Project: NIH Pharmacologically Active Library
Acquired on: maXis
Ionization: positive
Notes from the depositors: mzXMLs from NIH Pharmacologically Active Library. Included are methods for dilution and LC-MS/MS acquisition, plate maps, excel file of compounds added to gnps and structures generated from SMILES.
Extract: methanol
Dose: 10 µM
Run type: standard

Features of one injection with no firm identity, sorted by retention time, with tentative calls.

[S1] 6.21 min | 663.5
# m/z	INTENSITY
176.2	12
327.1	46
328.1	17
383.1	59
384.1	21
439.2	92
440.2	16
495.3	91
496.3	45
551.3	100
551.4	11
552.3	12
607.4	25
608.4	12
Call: Likely Tris(2,4-di-tert-butylphenyl)phosphate, CC(C)(C)c1ccc(OP(=O)(Oc2ccc(C(C)(C)C)cc2C(C)(C)C)Oc2ccc(C(C)(C)C)cc2C(C)(C)C)c(C(C)(C)C)c1 (C42H63O4P, [M+H]+). Class: Organic phosphoric acids and derivatives.
Candidates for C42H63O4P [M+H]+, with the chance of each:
  Tris(2,4-di-tert-butylphenyl)phosphate, CC(C)(C)c1ccc(OP(=O)(Oc2ccc(C(C)(C)C)cc2C(C)(C)C)Oc2ccc(C(C)(C)C)cc2C(C)(C)C)c(C(C)(C)C)c1 (82%)
  none of these (18%)

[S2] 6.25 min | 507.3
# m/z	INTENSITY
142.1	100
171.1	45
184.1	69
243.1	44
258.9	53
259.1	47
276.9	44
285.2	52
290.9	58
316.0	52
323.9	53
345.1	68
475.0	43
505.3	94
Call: Tentative composition C29H47O7+. A better scan would help confirm this.

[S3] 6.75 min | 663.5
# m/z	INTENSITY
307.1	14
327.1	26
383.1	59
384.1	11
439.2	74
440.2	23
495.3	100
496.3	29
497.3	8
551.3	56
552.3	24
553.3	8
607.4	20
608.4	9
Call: Likely Tris(2,4-di-tert-butylphenyl)phosphate, CC(C)(C)c1ccc(OP(=O)(Oc2ccc(C(C)(C)C)cc2C(C)(C)C)Oc2ccc(C(C)(C)C)cc2C(C)(C)C)c(C(C)(C)C)c1 (C42H63O4P, [M+H]+). Class: Organic phosphoric acids and derivatives.
Candidates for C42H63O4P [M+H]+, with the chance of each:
  Tris(2,4-di-tert-butylphenyl)phosphate, CC(C)(C)c1ccc(OP(=O)(Oc2ccc(C(C)(C)C)cc2C(C)(C)C)Oc2ccc(C(C)(C)C)cc2C(C)(C)C)c(C(C)(C)C)c1 (82%)
  none of these (18%)

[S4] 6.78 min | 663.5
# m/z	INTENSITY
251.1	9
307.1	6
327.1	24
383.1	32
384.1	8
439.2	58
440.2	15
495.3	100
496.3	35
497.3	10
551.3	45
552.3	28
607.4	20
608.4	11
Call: Likely Tris(2,4-di-tert-butylphenyl)phosphate, CC(C)(C)c1ccc(OP(=O)(Oc2ccc(C(C)(C)C)cc2C(C)(C)C)Oc2ccc(C(C)(C)C)cc2C(C)(C)C)c(C(C)(C)C)c1 (C42H63O4P, [M+H]+). Class: Organic phosphoric acids and derivatives.
Candidates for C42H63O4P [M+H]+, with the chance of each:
  Tris(2,4-di-tert-butylphenyl)phosphate, CC(C)(C)c1ccc(OP(=O)(Oc2ccc(C(C)(C)C)cc2C(C)(C)C)Oc2ccc(C(C)(C)C)cc2C(C)(C)C)c(C(C)(C)C)c1 (82%)
  none of these (18%)

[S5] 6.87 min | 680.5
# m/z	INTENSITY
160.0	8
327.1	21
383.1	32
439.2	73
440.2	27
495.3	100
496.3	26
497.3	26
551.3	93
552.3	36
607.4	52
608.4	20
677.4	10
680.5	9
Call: Tentative composition C42H67NO4P+.

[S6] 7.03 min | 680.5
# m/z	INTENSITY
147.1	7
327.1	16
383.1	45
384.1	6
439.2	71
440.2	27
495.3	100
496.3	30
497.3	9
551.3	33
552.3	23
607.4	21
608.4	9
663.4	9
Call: Tentative composition C42H67NO4P+.

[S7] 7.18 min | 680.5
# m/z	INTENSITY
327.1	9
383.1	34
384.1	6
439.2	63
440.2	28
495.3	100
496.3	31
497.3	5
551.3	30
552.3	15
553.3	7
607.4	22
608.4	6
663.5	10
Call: Tentatively Tris(2,4-di-tert-butylphenyl)phosphate, CC(C)(C)c1ccc(OP(=O)(Oc2ccc(C(C)(C)C)cc2C(C)(C)C)Oc2ccc(C(C)(C)C)cc2C(C)(C)C)c(C(C)(C)C)c1 (C42H63O4P, [M+NH4]+).
Candidates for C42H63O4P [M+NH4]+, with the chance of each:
  Tris(2,4-di-tert-butylphenyl)phosphate, CC(C)(C)c1ccc(OP(=O)(Oc2ccc(C(C)(C)C)cc2C(C)(C)C)Oc2ccc(C(C)(C)C)cc2C(C)(C)C)c(C(C)(C)C)c1 (60%)
  none of these (40%)

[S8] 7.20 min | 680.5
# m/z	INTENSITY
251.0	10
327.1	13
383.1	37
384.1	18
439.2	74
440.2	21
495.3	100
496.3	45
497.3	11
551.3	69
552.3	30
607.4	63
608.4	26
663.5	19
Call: Likely Tris(2,4-di-tert-butylphenyl)phosphate, CC(C)(C)c1ccc(OP(=O)(Oc2ccc(C(C)(C)C)cc2C(C)(C)C)Oc2ccc(C(C)(C)C)cc2C(C)(C)C)c(C(C)(C)C)c1 (C42H63O4P, [M+NH4]+). Class: Organic phosphoric acids and derivatives.
Candidates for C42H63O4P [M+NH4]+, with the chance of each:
  Tris(2,4-di-tert-butylphenyl)phosphate, CC(C)(C)c1ccc(OP(=O)(Oc2ccc(C(C)(C)C)cc2C(C)(C)C)Oc2ccc(C(C)(C)C)cc2C(C)(C)C)c(C(C)(C)C)c1 (83%)
  none of these (17%)

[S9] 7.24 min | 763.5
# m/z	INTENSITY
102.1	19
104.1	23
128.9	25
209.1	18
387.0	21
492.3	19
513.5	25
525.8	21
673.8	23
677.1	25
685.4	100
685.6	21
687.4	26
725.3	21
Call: Tentative composition C42H67O12+.

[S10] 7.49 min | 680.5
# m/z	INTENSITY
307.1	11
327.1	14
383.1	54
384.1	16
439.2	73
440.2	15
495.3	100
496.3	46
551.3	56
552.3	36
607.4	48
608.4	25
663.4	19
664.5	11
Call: Likely Tris(2,4-di-tert-butylphenyl)phosphate, CC(C)(C)c1ccc(OP(=O)(Oc2ccc(C(C)(C)C)cc2C(C)(C)C)Oc2ccc(C(C)(C)C)cc2C(C)(C)C)c(C(C)(C)C)c1 (C42H63O4P, [M+NH4]+). Class: Organic phosphoric acids and derivatives.
Candidates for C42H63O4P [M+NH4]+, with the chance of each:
  Tris(2,4-di-tert-butylphenyl)phosphate, CC(C)(C)c1ccc(OP(=O)(Oc2ccc(C(C)(C)C)cc2C(C)(C)C)Oc2ccc(C(C)(C)C)cc2C(C)(C)C)c(C(C)(C)C)c1 (83%)
  none of these (17%)

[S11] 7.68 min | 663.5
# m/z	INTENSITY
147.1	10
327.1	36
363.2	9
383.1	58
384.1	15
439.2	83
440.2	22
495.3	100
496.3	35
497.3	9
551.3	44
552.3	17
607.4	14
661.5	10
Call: Likely Tris(2,4-di-tert-butylphenyl)phosphate, CC(C)(C)c1ccc(OP(=O)(Oc2ccc(C(C)(C)C)cc2C(C)(C)C)Oc2ccc(C(C)(C)C)cc2C(C)(C)C)c(C(C)(C)C)c1 (C42H63O4P, [M+H]+). Class: Organic phosphoric acids and derivatives.
Candidates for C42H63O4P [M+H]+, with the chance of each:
  Tris(2,4-di-tert-butylphenyl)phosphate, CC(C)(C)c1ccc(OP(=O)(Oc2ccc(C(C)(C)C)cc2C(C)(C)C)Oc2ccc(C(C)(C)C)cc2C(C)(C)C)c(C(C)(C)C)c1 (82%)
  none of these (18%)

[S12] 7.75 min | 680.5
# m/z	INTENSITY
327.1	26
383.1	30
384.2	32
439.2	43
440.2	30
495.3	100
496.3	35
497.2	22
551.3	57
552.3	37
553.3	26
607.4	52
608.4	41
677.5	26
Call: Tentative composition C42H67NO4P+. A better scan would help confirm this.

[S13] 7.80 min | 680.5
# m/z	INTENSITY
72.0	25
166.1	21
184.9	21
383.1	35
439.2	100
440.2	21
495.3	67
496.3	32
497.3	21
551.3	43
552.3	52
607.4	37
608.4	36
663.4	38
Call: Tentative composition C42H67NO4P+. A better scan would help confirm this.

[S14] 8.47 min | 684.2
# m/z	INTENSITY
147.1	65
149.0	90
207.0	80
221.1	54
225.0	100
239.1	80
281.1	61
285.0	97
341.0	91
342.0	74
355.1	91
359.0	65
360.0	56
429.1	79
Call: Tentative composition C30H38NO17+.

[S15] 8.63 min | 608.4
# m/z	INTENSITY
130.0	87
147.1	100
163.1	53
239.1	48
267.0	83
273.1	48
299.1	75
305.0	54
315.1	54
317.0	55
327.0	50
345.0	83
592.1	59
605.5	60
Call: Reads as siloxane background ion. A better scan would help confirm this.

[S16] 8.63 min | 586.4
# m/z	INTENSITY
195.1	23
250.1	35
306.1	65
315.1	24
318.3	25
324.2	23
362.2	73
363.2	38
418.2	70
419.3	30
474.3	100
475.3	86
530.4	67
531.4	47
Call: Tentative composition C36H61NO3P+. A better scan would help confirm this.

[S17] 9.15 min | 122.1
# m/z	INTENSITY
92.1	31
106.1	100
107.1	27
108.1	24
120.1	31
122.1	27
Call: C8H12N+; most likely C8H11N as [M+H]+. No structure assigned.
Candidates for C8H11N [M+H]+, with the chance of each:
  N,N-Dimethylaniline, CN(C)c1ccccc1 (10%)
  5-Ethyl-2-methylpyridine, CCc1ccc(C)nc1 (10%)
  2-ethyl-6-methylpyridine, CCc1cccc(C)n1 (5%)
  2-Ethyl-5-methylpyridine, CCc1ccc(C)cn1 (4%)
  none of these (71%)

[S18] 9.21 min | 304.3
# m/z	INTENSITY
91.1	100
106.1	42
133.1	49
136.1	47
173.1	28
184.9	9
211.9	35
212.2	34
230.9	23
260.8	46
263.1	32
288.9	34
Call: Tentative composition C21H38N+. A better scan would help confirm this.
